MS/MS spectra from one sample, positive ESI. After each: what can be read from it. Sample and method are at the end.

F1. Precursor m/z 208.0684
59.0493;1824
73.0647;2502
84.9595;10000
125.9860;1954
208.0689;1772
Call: Fragments with one fitting formula: 73.0647 C4H9O+, 59.0493 C3H7O+. RT 2.8 min.

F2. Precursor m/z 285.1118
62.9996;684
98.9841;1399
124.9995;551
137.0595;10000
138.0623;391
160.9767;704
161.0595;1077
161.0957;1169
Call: Tentatively 3,9-Dimethoxypterocarpan, COc1ccc2c(c1)OC1c3ccc(OC)cc3OCC21 or a related isomer (C17H16O4, [M+H]+). Estimated probability 0.63. RT 6.0 min.
Chance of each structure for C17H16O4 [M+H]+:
3,9-Dimethoxypterocarpan, COc1ccc2c(c1)OC1c3ccc(OC)cc3OCC21 26%
Homopterocarpin, COc1ccc2c(c1)OCC1Oc3cc(OC)ccc3C21 15%
2,9-dimethoxy-6a,11a-dihydro-6H-[1]benzofuro[3,2-c]chromene, COc1ccc2c(c1)OC1c3cc(OC)ccc3OCC21 4%
other 55%

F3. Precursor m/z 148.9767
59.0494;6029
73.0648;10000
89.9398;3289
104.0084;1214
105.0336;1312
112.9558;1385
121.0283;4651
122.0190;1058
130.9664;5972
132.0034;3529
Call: Neutral losses: H2O to 130.9664, 2 H2O to 112.9558. RT 5.4 min.

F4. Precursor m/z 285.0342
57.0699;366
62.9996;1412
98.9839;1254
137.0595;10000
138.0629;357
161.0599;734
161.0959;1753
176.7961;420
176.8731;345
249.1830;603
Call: Ranked ion formulas (unconfirmed): C13H14ClO3S+ (69% of fragment height); C14H14KO2S+ (59% of fragment height). RT 7.0 min.

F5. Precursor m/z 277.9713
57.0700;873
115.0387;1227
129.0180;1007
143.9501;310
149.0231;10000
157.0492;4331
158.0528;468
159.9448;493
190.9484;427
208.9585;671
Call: Fragments with one fitting formula: 129.0180 C5H5O4+, 57.0700 C4H9+. RT 1.7 min.

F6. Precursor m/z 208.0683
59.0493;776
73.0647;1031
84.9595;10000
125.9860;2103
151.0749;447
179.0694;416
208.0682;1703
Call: Fragments with one fitting formula: 73.0647 C4H9O+, 59.0493 C3H7O+. RT 9.6 min.

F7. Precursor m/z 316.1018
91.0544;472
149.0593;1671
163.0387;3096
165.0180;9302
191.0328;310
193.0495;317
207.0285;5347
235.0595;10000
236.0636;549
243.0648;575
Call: Ranked ion formulas (unconfirmed): C13H18NO8+ (73% of fragment height). RT 8.2 min.

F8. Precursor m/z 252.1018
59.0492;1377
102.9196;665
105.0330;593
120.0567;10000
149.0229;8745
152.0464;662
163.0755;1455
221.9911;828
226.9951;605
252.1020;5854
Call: Fragments with one fitting formula: 59.0492 C3H7O+. RT 7.5 min.

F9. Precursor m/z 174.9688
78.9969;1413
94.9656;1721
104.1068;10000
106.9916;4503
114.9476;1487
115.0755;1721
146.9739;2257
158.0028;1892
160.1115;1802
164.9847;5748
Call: Neutral losses: CO to 146.9739, C2H4O2 to 114.9476. RT 1.5 min.

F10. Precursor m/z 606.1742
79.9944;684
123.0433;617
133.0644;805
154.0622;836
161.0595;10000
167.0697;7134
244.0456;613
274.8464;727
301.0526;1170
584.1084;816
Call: Ranked ion formulas (unconfirmed): C35H28NO9+ (80% of fragment height). RT 9.4 min.

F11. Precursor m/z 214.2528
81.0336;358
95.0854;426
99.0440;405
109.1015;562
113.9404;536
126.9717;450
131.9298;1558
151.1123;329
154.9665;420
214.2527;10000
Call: The ion is C14H32N+. RT 9.7 min.

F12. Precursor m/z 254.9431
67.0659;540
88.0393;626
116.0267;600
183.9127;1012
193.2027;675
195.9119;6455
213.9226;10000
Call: Likely inorganic or metal-containing ion. Estimated probability 0.80. RT 3.1 min.

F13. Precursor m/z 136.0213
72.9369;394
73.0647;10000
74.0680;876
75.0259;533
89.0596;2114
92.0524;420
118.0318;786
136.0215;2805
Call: No confident match or formula. RT 6.4 min.

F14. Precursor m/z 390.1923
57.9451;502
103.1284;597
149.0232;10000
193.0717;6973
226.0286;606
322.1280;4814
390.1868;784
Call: Ion formula probably C22H24N5O2+. RT 9.3 min.

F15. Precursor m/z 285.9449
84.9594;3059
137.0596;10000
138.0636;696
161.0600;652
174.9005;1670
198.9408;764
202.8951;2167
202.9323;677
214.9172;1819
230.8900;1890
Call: Likely inorganic or metal-containing ion. Estimated probability 0.65. RT 1.1 min.

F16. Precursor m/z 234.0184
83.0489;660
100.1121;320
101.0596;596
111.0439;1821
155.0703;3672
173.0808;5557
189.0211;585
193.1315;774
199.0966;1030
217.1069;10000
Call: Fragments with one fitting formula: 83.0489 C5H7O+. RT 9.1 min.

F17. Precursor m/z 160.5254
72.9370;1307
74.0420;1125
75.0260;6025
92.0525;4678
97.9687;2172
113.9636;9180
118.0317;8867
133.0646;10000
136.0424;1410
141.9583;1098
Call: Not annotated. RT 7.3 min.

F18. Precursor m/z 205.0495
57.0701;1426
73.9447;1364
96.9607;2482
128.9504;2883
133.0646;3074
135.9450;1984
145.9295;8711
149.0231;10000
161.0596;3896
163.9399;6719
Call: Neutral losses: CO2 to 161.0596. Ion formula probably C11H9O4+. Some main peaks are unassigned, so the spectrum may be mixed. RT 7.6 min.

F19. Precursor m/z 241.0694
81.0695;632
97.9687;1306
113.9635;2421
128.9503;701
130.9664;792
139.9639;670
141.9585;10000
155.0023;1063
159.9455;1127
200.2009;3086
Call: Fragments with one fitting formula: 81.0695 C6H9+. RT 8.6 min.

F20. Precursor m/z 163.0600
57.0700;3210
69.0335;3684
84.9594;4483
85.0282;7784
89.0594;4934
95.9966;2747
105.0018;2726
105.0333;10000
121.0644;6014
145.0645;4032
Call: Neutral losses: C2H2O3 to 89.0594. The ion is C6H11O5+. RT 1.7 min.

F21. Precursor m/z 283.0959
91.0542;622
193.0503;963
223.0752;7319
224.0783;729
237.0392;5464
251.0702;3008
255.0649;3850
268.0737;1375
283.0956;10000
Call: Neutral losses: C2H4 to 255.0649, CH4O to 251.0702, C2H4O2 to 223.0752. Ion formula probably C17H15O4+. Estimated probability 0.83. RT 9.6 min.

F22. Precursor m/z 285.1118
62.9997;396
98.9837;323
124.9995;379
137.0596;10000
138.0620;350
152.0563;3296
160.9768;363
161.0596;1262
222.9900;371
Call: Tentatively 3,9-Dimethoxypterocarpan, COc1ccc2c(c1)OC1c3ccc(OC)cc3OCC21 or a related isomer (C17H16O4, [M+H]+). Estimated probability 0.61. RT 1.7 min.
Chance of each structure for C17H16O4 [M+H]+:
3,9-Dimethoxypterocarpan, COc1ccc2c(c1)OC1c3ccc(OC)cc3OCC21 22%
Homopterocarpin, COc1ccc2c(c1)OCC1Oc3cc(OC)ccc3C21 15%
2,9-dimethoxy-6a,11a-dihydro-6H-[1]benzofuro[3,2-c]chromene, COc1ccc2c(c1)OC1c3cc(OC)ccc3OCC21 4%
other 59%

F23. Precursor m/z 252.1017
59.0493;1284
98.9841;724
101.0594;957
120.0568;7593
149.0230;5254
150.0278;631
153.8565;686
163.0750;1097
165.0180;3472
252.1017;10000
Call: Ion formula probably C16H14NO2+. This spectrum alone may not be enough to confirm it. Estimated probability 0.74. RT 8.2 min.

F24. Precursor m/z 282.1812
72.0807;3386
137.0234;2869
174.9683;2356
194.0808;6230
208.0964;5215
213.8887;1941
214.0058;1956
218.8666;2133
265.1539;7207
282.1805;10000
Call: Neutral losses: NH3 to 265.1539. Ion C14H24N3O3+, likely [M+H]+ of C14H23N3O3; structure open. Estimated probability 0.83. RT 1.2 min.
Chance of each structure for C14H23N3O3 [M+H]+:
NCCCCNCCCNC(=O)c1ccc(O)cc1O (in silico) 10%
N-[4-(3-aminopropylamino)butyl]-3,4-dihydroxybenzamide, NCCCNCCCCNC(=O)c1ccc(O)c(O)c1 3%
other 87%

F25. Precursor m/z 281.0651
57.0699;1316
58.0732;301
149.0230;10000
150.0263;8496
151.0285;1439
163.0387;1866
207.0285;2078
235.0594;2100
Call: Neutral losses: CH2O2 to 235.0594, C5H8O4 to 149.0230. Ion formula probably C13H13O7+. Estimated probability 0.61. RT 8.1 min.

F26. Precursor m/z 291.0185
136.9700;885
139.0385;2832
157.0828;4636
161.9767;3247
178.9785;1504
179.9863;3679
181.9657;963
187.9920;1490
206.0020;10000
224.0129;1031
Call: Neutral losses: C5H7NO3 to 161.9767. RT 7.2 min.

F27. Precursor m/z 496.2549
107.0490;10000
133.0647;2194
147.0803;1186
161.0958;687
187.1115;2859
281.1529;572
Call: Tentatively OCC1OC(OC(CCc2ccc(O)cc2)CC(O)CCc2ccc(O)cc2)C(O)C(O)C1O or a related isomer (C25H34O9, [M+NH4]+). Estimated probability 0.51. RT 9.3 min.
Chance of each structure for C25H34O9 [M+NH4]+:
OCC1OC(OC(CCc2ccc(O)cc2)CC(O)CCc2ccc(O)cc2)C(O)C(O)C1O 51%
OCC1OC(OC(CCc2ccc(O)cc2)C(O)CCCc2ccc(O)cc2)C(O)C(O)C1O 6%
other 43%

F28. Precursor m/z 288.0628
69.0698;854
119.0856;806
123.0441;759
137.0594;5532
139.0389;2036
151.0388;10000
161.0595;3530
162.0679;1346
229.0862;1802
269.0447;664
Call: Fragments with one fitting formula: 139.0389 C7H7O3+, 119.0856 C9H11+, 69.0698 C5H9+. Ranked ion formulas (unconfirmed): C11H15NO6P+ (78% of fragment height). If right, neutral C11H14NO6P, [M+H]+. RT 9.9 min.

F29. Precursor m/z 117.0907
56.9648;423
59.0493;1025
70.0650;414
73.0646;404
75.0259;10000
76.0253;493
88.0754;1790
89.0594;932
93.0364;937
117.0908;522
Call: The ion is C6H13O2+. A better scan would help confirm this. Some main peaks are unassigned, so the spectrum may be mixed. RT 6.3 min.

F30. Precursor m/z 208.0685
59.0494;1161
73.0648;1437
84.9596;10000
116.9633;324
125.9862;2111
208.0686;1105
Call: Fragments with one fitting formula: 73.0648 C4H9O+, 59.0494 C3H7O+. RT 0.1 min.

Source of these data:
Listed for the study as a whole: Aspergillaceae sp., Meruliaceae sp.
Instrument: Q Exactive Plus
Study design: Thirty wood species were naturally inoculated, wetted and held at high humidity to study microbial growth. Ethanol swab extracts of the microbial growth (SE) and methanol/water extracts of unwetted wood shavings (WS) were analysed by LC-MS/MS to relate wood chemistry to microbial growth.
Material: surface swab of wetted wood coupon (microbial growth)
Extract: ethanol swab extract
Method: reverse phase LC-MS/MS, Q Exactive Plus
Data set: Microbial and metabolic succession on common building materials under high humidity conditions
Keywords: metabolomics, built environment, wood
MassIVE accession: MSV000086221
